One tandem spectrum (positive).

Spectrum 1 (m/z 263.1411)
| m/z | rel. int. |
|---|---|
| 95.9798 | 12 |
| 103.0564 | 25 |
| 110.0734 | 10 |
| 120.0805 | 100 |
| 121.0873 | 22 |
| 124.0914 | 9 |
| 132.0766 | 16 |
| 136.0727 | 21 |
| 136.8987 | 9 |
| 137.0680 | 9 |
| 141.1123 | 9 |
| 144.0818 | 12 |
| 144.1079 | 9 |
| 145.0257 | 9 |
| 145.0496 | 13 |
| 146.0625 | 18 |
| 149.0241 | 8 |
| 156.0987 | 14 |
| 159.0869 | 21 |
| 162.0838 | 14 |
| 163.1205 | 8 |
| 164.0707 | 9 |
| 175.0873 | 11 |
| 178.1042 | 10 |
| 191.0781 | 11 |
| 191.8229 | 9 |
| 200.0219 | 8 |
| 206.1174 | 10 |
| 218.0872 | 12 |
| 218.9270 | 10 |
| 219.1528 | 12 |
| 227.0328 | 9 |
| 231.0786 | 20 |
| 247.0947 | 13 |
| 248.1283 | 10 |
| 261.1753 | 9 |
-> Best ion formula, uncertain: C14H19N2O3+. This scan alone may not settle the call. Observed at 87 s.

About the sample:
Organisms in the study include: Homo sapiens, Rattus norvegicus
Instrument: maXis
Preparation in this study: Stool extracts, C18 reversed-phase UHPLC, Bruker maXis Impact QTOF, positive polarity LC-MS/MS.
Run details: method: C18 RP-UHPLC, positive mode, Bruker maXis Impact; material: stool
Study: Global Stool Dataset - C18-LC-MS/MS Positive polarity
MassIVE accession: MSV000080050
